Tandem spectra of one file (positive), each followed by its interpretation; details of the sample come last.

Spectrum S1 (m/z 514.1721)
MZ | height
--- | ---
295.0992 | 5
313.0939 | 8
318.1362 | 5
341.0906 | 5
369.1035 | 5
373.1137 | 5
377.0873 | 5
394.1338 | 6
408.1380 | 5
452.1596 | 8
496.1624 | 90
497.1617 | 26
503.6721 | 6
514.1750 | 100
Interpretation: Neutral losses: H2O to 496.1624. Ranked ion formulas (unconfirmed): C21H33NNaO10S+ 0.35. Retention 13.6 min.

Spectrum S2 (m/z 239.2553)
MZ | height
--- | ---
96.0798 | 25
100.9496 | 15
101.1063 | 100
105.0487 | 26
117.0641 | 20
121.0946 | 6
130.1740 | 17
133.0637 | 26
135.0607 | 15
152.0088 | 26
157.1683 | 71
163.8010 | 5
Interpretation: Unknown. Retention 13.6 min.

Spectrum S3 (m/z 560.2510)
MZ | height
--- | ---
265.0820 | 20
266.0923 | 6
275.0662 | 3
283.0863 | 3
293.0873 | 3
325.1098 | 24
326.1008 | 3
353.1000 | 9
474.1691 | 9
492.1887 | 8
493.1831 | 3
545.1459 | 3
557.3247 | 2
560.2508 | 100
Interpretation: Neutral losses: C5H8 to 492.1887. Ranked ion formulas (unconfirmed): C29H38NO10+ 0.14. Retention 13.6 min.

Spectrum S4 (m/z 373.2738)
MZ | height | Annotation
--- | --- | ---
95.0846 | 10 | C7H11+
105.0719 | 10 | 
107.0792 | 7 | 
295.0982 | 9 | 
311.0914 | 6 | 
319.2346 | 6 | 
335.0913 | 6 | 
337.2472 | 19 | 
339.0736 | 7 | 
340.1990 | 6 | 
341.0945 | 6 | 
355.2605 | 100 | C24H35O2+
356.2658 | 44 | 
373.2747 | 15 | precursor
Interpretation: Ion C24H37O3+, likely [M+H]+ of C24H36O3; structure open. Retention 13.6 min.

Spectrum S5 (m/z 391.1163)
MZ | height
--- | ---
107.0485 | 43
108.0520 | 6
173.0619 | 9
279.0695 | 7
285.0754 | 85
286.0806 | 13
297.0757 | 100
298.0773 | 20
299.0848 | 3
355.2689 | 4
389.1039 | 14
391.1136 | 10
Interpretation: Ranked ion formulas (unconfirmed): C15H23N2O8S+ 0.08. Retention 13.6 min.

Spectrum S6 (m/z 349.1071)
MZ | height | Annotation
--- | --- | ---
103.0515 | 14 | 
105.0667 | 11 | 
151.0956 | 9 | 
263.0902 | 26 | 
275.1116 | 8 | 
279.0967 | 27 | 
288.0780 | 15 | 
303.1060 | 14 | 
307.0959 | 100 | C19H15O4+
308.1047 | 29 | 
320.0581 | 8 | 
321.1034 | 12 | 
331.0955 | 25 | C21H15O4+
349.1047 | 47 | precursor
Interpretation: Best ion formula, uncertain: C21H17O5+. Retention 13.7 min.

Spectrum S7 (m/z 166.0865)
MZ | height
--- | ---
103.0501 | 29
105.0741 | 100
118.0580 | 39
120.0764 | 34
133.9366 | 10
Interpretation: Best ion formula, uncertain: C9H12NO2+. Much of the strong signal is not assigned to this ion. Retention 13.9 min.

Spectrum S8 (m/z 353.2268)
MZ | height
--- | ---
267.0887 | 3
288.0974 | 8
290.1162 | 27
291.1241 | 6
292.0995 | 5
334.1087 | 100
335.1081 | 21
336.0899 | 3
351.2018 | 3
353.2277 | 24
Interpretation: Best ion formula, uncertain: C18H34NaO5+. Another ion of the same compound would help confirm this. Much of the strong signal is not assigned to this ion. Retention 14.2 min.

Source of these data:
Organism or sample type: Bacteria (unidentified marine isolate)
Mass spectrometer: micrOTOF-Q II
This injection: method: C18 reverse phase, ESI positive, micrOTOF-Q II; extract: ethyl acetate; material: bacterial culture extract; insecticidal activity class: B; medium: A1 liquid medium
Data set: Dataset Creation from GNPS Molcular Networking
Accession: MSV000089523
